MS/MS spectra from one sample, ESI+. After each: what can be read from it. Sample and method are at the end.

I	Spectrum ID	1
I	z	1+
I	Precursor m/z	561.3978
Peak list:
peak(55.0548, 0.01) (C4H7+) | peak(57.0704, 0.06) (C4H9+) | peak(67.0547, 0.01) (C5H7+)
peak(69.0703, 0.01) (C5H9+) | peak(71.0859, 0.05) (C5H11+) | peak(81.0701, 0.02) (C6H9+)
peak(83.0858, 0.01) (C6H11+) | peak(85.1014, 0.04) (C6H13+) | peak(87.0443, 0.01) (C4H7O2+)
peak(89.0598, 0.11) (C4H9O2+) | peak(90.0631, 0.01) | peak(93.0699, 0.01) (C7H9+)
peak(95.0855, 0.02) (C7H11+) | peak(97.1013, 0.02) (C7H13+) | peak(107.0855, 0.01) (C8H11+)
peak(109.1013, 0.02) (C8H13+) | peak(121.0650, 0.01) (C8H9O+) | peak(121.1012, 0.01)
peak(125.0961, 0.02) | peak(127.1118, 0.01) (C8H15O+) | peak(133.0860, 0.05)
peak(133.1011, 0.01) | peak(135.1173, 0.01) (C10H15+) | peak(147.1170, 0.01) (C11H15+)
peak(159.1170, 0.01) (C12H15+) | peak(165.0910, 0.01) (C10H13O2+) | peak(177.1121, 0.01) (C8H17O4+)
peak(189.1125, 0.02) (C9H17O4+) | peak(227.1281, 0.03) (C12H19O4+) | peak(245.1383, 0.01) (C12H21O5+)
peak(261.2207, 0.01) (C18H29O+) | peak(305.2477, 0.01) (C20H33O2+) | peak(381.3538, 0.01)
peak(399.3623, 0.02) | peak(447.3467, 0.01) | peak(561.3986, 1.00) (C28H58NaO9+ precursor)
END
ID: Tentatively Octaethylene glycol monododecyl ether, CCCCCCCCCCCCOCCOCCOCCOCCOCCOCCOCCOCCO or a related isomer (C28H58O9, [M+Na]+). Likely class: Organooxygen compounds. This ion alone may not settle the call. Retention 5.5 min.

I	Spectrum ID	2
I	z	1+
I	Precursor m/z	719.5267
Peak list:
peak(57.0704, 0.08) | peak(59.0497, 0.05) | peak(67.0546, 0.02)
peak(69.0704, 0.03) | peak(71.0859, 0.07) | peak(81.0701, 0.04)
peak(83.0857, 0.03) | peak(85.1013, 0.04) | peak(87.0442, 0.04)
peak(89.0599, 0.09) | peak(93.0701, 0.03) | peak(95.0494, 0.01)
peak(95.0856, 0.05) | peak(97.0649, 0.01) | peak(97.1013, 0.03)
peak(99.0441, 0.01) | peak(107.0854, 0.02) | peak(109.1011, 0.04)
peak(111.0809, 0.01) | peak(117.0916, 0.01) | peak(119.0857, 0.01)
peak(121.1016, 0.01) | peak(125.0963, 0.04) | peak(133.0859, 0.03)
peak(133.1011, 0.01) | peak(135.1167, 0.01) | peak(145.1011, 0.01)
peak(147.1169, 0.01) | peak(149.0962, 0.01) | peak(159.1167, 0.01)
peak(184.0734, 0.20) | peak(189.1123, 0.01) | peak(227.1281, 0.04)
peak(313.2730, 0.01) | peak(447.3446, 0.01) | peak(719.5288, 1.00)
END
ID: Fragments with one fitting formula: 159.1167 C12H15+, 147.1169 C11H15+, 145.1011 C11H13+, 135.1167 C10H15+, 119.0857 C9H11+, 117.0916 C6H13O2+, 111.0809 C7H11O+, 109.1011 C8H13+, 107.0854 C8H11+, 97.1013 C7H13+, 95.0856 C7H11+, 95.0494 C6H7O+, 93.0701 C7H9+, 89.0599 C4H9O2+, 87.0442 C4H7O2+, 85.1013 C6H13+, 83.0857 C6H11+, 81.0701 C6H9+, 71.0859 C5H11+, 69.0704 C5H9+, 67.0546 C5H7+, 59.0497 C3H7O+, 57.0704 C4H9+. Commonly read as 89.0599 (polyethylene glycol unit), though other structures fit. Retention 5.9 min.

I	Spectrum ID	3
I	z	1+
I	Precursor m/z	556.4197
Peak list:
peak(57.0704, 0.56) (C4H9+) | peak(59.0496, 0.20) (C3H7O+) | peak(67.0545, 0.07) (C5H7+)
peak(69.0703, 0.13) (C5H9+) | peak(71.0859, 0.53) (C5H11+) | peak(73.0287, 0.08) (C3H5O2+)
peak(81.0701, 0.16) (C6H9+) | peak(83.0857, 0.12) (C6H11+) | peak(85.1014, 0.34) (C6H13+)
peak(87.0442, 0.35) (C4H7O2+) | peak(89.0598, 1.00) | peak(93.0700, 0.08) (C7H9+)
peak(95.0856, 0.26) (C7H11+) | peak(97.1013, 0.10) (C7H13+) | peak(99.0442, 0.06) (C5H7O2+)
peak(101.0597, 0.06) (C5H9O2+) | peak(103.0754, 0.10) (C5H11O2+) | peak(107.0856, 0.11) (C8H11+)
peak(109.1013, 0.10) (C8H13+) | peak(117.0910, 0.06) (C6H13O2+) | peak(119.0854, 0.06) (C9H11+)
peak(121.1013, 0.09) | peak(133.0860, 0.45) | peak(135.1169, 0.28) (C10H15+)
peak(145.1013, 0.13) (C11H13+) | peak(163.1120, 0.44) (C11H15O+) | peak(177.1124, 0.13)
peak(181.1225, 0.11) (C11H17O2+) | peak(227.1281, 0.67) (C12H19O4+) | peak(283.1536, 0.27) (C15H23O5+)
peak(311.2940, 0.74) (C20H39O2+) | peak(312.2976, 0.12) | peak(313.2731, 0.74) (C19H37O3+)
peak(314.2764, 0.05) | peak(447.3471, 0.10) (C28H47O4+ loss of C3H11NO3) | peak(521.3837, 0.40) (C31H53O6+ loss of H2O + NH3)
END
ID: Ion C31H58NO7+, likely [M+NH4]+ of C31H54O7; structure open. Likely class: Glycerolipids. This scan alone may not settle the call. Retention 5.9 min.

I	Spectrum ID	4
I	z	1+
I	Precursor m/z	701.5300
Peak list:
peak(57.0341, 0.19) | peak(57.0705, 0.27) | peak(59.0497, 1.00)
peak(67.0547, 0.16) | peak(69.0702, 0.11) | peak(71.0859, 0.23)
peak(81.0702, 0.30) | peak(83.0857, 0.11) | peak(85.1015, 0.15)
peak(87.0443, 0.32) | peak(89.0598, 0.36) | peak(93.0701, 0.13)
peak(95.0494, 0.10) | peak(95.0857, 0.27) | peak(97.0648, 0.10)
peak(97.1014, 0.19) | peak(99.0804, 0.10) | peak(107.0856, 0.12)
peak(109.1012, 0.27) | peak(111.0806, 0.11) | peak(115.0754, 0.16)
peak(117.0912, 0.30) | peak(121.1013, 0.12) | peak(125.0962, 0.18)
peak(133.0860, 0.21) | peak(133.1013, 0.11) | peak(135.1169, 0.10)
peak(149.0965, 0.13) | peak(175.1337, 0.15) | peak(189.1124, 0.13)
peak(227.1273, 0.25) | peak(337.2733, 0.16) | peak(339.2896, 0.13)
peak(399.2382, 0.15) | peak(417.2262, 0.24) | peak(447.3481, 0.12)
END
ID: Best ion formula, uncertain: C39H75NO7P+. The selected precursor is its M+1 isotope peak. Retention 6.4 min.

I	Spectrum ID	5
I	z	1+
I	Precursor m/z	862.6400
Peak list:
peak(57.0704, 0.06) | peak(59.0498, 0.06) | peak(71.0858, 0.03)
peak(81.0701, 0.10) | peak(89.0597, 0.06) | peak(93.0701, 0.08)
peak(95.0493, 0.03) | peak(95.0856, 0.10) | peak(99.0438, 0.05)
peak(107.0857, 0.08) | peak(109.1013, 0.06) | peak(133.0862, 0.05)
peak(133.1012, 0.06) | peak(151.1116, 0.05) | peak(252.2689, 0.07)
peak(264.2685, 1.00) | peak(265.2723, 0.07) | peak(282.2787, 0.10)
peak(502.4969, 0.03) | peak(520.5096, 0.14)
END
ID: Fragments with one fitting formula: 109.1013 C8H13+, 107.0857 C8H11+, 95.0856 C7H11+, 93.0701 C7H9+, 89.0597 C4H9O2+, 81.0701 C6H9+, 59.0498 C3H7O+, 57.0704 C4H9+. Retention 7.1 min.

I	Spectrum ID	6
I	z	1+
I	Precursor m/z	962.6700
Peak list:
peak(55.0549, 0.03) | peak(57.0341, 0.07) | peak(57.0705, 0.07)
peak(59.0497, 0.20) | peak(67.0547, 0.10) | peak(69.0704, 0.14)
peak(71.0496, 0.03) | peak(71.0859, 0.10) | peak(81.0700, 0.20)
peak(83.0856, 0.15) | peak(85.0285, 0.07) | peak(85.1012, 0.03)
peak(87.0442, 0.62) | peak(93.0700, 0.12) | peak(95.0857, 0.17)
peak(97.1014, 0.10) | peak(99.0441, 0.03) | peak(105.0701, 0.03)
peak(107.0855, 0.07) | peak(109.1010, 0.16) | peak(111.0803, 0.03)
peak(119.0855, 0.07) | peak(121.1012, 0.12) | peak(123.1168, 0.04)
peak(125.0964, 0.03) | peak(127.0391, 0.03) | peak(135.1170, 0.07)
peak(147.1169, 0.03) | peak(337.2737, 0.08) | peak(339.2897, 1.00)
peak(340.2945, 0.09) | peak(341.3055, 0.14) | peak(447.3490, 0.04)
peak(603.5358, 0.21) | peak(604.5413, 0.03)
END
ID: Fragments with one fitting formula: 135.1170 C10H15+, 119.0855 C9H11+, 109.1010 C8H13+, 107.0855 C8H11+, 97.1014 C7H13+, 95.0857 C7H11+, 93.0700 C7H9+, 87.0442 C4H7O2+, 85.0285 C4H5O2+, 83.0856 C6H11+, 81.0700 C6H9+, 71.0859 C5H11+, 69.0704 C5H9+, 67.0547 C5H7+, 59.0497 C3H7O+, 57.0705 C4H9+, 57.0341 C3H5O+. Retention 7.3 min.

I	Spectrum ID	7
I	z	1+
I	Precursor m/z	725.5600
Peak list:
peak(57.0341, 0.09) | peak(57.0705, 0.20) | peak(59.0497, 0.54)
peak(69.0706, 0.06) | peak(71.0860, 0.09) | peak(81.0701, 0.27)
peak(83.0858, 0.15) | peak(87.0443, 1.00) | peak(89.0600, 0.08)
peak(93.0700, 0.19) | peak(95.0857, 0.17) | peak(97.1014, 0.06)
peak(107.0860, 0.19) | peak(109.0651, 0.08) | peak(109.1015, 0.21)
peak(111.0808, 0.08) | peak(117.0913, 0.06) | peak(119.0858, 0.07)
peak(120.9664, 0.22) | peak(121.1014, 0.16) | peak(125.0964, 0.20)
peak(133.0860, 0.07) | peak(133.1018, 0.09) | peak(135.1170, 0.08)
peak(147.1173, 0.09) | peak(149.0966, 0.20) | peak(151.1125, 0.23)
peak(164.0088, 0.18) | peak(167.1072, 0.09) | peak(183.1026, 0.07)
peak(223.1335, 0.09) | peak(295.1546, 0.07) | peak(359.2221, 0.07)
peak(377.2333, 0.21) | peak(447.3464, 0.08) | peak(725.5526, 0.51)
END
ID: Fragments with one fitting formula: 151.1125 C10H15O+, 149.0966 C10H13O+, 147.1173 C11H15+, 135.1170 C10H15+, 119.0858 C9H11+, 117.0913 C6H13O2+, 111.0808 C7H11O+, 109.1015 C8H13+, 109.0651 C7H9O+, 107.0860 C8H11+, 97.1014 C7H13+, 95.0857 C7H11+, 93.0700 C7H9+, 89.0600 C4H9O2+, 87.0443 C4H7O2+, 83.0858 C6H11+, 81.0701 C6H9+, 71.0860 C5H11+, 69.0706 C5H9+, 59.0497 C3H7O+, 57.0705 C4H9+, 57.0341 C3H5O+. Retention 7.6 min.

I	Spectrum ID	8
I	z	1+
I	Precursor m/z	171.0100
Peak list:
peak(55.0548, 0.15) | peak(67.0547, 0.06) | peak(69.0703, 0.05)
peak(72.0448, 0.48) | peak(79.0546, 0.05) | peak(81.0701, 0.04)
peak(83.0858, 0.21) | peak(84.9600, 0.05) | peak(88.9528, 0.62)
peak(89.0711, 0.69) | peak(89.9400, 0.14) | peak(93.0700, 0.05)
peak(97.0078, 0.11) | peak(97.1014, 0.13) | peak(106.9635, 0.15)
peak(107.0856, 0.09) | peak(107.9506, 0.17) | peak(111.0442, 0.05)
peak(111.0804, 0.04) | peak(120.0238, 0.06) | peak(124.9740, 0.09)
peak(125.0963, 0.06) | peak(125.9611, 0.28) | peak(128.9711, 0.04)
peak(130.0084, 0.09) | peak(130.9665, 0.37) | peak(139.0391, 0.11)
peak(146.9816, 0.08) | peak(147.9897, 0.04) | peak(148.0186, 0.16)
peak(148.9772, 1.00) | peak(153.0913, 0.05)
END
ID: Likely iron adduct ion: FeC6H11O2+. Retention 8.0 min.

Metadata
Sample origin: Homo sapiens
MS platform: Q Exactive
Run details: material: oral cavity; clinical group: healthy; extract: ethanol-water (9:1); method: C18 positive ESI, Q Exactive
Title: Amerindians UrbanizationGradient
Repository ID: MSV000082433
